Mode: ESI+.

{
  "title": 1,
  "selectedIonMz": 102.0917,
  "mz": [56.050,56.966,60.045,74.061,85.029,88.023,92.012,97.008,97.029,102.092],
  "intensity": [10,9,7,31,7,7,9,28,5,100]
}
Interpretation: The ion is C5H12NO+. Retention 8.4 min.

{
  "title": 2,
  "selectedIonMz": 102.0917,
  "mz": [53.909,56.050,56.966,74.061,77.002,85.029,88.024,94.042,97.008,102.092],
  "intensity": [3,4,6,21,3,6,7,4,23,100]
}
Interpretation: The ion is C5H12NO+. Retention 10.4 min.

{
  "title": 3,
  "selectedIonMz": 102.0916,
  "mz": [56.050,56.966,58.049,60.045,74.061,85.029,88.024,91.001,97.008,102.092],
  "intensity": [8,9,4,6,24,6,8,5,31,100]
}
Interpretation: Neutral losses: C2H4 to 74.061, C3H6 to 60.045, C2H6O to 56.050. Retention 11.0 min.

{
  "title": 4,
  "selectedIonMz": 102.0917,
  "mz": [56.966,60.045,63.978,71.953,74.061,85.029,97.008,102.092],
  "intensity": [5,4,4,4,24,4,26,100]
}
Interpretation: The ion is C5H12NO+. Retention 12.6 min.

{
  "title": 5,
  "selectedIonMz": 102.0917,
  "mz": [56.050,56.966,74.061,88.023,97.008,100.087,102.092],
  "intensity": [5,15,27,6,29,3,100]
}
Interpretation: The ion is C5H12NO+. Retention 13.4 min.

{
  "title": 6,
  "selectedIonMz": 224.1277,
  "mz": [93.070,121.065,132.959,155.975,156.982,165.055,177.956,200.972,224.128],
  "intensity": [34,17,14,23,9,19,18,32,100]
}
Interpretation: Tentative composition C12H18NO3+. Retention 13.5 min.

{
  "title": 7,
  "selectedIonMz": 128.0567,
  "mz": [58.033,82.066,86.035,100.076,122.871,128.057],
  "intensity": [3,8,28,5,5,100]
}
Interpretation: [M+H]+ of C3H5N5O; best candidate, uncertain: Ammeline, Nc1nc(N)nc(O)n1. A better scan would help confirm this. Retention 15.0 min.
Possible structures for C3H5N5O [M+H]+ (probability): Ammeline, Nc1nc(N)nc(O)n1 0.68 | other 0.32

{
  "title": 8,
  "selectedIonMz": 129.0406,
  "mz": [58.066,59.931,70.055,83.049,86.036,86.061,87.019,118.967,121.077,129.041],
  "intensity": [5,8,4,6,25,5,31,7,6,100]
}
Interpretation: Tentatively Terbuthylazine-TP MT24 (LM1), Nc1nc(O)nc(O)n1 or a related isomer (C3H4N4O2, [M+H]+). Likely class: Triazines. Retention 15.0 min.
Possible structures for C3H4N4O2 [M+H]+ (probability): Terbuthylazine-TP MT24 (LM1), Nc1nc(O)nc(O)n1 0.35 | N=c1nc(O)ncn1O (in silico) 0.03 | other 0.62
Peaks: 87.019 C2H3N2O2+ (loss of CH2N2) | 129.041 precursor

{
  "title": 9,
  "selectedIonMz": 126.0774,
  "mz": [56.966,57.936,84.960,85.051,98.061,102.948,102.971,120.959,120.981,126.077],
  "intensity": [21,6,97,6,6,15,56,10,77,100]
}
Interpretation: Reads as inorganic or metal-containing ion. Retention 15.1 min.

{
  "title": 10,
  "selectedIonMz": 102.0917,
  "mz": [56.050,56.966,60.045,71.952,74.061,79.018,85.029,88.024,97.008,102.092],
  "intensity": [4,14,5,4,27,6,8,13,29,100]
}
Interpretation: The ion is C5H12NO+. Retention 15.5 min.

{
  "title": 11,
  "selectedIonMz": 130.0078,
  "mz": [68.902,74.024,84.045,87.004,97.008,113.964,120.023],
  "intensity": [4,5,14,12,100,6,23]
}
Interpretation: No annotation. Retention 17.5 min.

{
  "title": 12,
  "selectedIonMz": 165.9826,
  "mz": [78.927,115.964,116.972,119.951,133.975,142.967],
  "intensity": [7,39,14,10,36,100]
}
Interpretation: Reads as inorganic or metal-containing ion. Retention 28.3 min.

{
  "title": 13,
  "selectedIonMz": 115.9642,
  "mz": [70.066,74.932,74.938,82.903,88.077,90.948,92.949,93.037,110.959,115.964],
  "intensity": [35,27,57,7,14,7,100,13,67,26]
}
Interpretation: Reads as inorganic or metal-containing ion. Retention 29.1 min.

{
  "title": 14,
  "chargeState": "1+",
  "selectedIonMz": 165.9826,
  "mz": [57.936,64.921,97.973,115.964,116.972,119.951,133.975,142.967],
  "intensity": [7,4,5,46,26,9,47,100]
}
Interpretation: Reads as inorganic or metal-containing ion. Retention 29.8 min.

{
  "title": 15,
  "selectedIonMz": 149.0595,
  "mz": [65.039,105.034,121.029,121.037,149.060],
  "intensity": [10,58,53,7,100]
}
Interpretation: Ion C9H9O2+, likely [M+H]+ of C9H8O2; structure open. Retention 30.0 min.
Possible structures for C9H8O2 [M+H]+ (probability): 1-cyclohexa-1,5-dien-3-yn-1-yloxypropan-2-one, CC(=O)COc1cc#ccc1 0.14 | Vinyl benzoate, C=COC(=O)c1ccccc1 0.08 | other 0.78
Peaks: 65.039 C5H5+ (loss of C4H4O2) | 105.034 C7H5O+ (loss of C2H4O) | 121.029 C7H5O2+ (loss of C2H4) | 149.060 precursor

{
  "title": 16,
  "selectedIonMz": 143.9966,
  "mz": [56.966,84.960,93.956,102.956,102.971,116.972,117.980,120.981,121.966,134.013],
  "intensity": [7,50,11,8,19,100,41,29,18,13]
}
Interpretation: Reads as inorganic or metal-containing ion. Retention 31.3 min.

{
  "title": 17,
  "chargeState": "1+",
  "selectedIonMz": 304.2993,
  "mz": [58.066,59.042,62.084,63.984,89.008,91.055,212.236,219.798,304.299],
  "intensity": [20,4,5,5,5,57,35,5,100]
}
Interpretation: [M]+ of C21H38N; probably Benzododecinium, CCCCCCCCCCCC[N+](C)(C)Cc1ccccc1 or a near isomer. Likely class: Benzene and substituted derivatives. A better scan would help confirm this. Retention 32.5 min.
Possible structures for C21H38N [M]+ (probability): Benzododecinium, CCCCCCCCCCCC[N+](C)(C)Cc1ccccc1 0.90 | other 0.10
Peaks: 58.066 C3H8N+ | 91.055 C7H7+ | 304.299 precursor

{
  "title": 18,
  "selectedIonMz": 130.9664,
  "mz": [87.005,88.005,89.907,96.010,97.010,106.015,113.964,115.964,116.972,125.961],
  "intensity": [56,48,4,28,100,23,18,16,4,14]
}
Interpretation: Likely iron adduct ion: FeC2H5NO2+. Retention 36.0 min.

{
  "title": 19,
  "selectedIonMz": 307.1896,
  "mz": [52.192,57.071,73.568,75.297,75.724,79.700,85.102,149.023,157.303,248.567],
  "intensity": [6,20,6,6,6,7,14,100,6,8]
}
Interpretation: Ion C18H27O4+, likely [M+H]+ of C18H26O4; structure open. Likely class: Benzene and substituted derivatives. Retention 38.0 min.
Peaks: 57.071 C4H9+ | 85.102 C6H13+ | 149.023 C8H5O3+

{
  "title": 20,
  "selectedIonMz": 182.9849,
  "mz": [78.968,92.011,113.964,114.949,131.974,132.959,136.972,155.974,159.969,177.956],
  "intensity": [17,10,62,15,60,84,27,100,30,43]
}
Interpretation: Reads as inorganic or metal-containing ion. Retention 39.2 min.

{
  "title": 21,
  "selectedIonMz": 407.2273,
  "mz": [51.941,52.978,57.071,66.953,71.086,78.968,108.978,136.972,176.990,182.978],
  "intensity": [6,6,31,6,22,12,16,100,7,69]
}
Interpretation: Ion C20H39O4S2+, likely [M+H]+ of C20H38O4S2; structure open. Retention 43.6 min.
Possible structures for C20H38O4S2 [M+H]+ (probability): CCCCC(CC)COC(=O)CSSCC(=O)OCC(CC)CCCC 0.40 | CC(C)CCCCCOC(=O)CSSCC(=O)OCCCCCC(C)C 0.06 | octyl 2-[(2-octoxy-2-oxoethyl)disulfanyl]acetate, CCCCCCCCOC(=O)CSSCC(=O)OCCCCCCCC 0.04 | other 0.50
Peaks: 57.071 C4H9+ | 71.086 C5H11+ | 78.968 CH3S2+ | 108.978 C2H5OS2+ | 136.972 C3H5O2S2+ | 182.978 C4H7O4S2+

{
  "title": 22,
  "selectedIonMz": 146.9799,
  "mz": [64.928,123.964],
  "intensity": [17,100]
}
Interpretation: Likely magnesium adduct ion: MgC2H4N2O2Cl+. Retention 43.7 min.

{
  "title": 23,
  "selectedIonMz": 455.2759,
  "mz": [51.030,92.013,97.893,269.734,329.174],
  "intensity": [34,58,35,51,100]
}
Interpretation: Tentative composition C26H40NaO5+. Retention 45.1 min.

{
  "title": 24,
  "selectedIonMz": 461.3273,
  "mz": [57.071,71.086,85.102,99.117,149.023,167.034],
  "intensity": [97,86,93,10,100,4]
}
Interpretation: No annotation. Retention 45.6 min.

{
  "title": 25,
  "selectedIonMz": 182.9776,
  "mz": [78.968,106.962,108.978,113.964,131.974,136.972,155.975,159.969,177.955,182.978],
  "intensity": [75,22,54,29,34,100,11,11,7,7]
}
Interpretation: [M+H]+ of C4H6O4S2; best candidate, uncertain: 2-(carboxymethyldisulfanyl)acetic acid, O=C(O)CSSCC(=O)O. Likely class: Carboxylic acids and derivatives. Retention 47.3 min.
Possible structures for C4H6O4S2 [M+H]+ (probability): 2-(carboxymethyldisulfanyl)acetic acid, O=C(O)CSSCC(=O)O 0.56 | (2-sulfanylacetyl)sulfanyl 2-hydroxyacetate, O=C(CO)OSC(=O)CS 0.03 | other 0.41
Peaks: 78.968 CH3S2+ | 106.962 C2H3OS2+ (loss of C2H4O3) | 108.978 C2H5OS2+ (loss of C2H2O3) | 136.972 C3H5O2S2+ (loss of CH2O2) | 182.978 precursor

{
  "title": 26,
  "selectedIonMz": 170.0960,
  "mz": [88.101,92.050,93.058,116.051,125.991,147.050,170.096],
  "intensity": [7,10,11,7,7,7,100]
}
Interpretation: The ion is C12H12N+. Retention 47.6 min.

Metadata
MS platform: Q Exactive
Run type: blank
Method: iterative inclusion list acquisition
Project: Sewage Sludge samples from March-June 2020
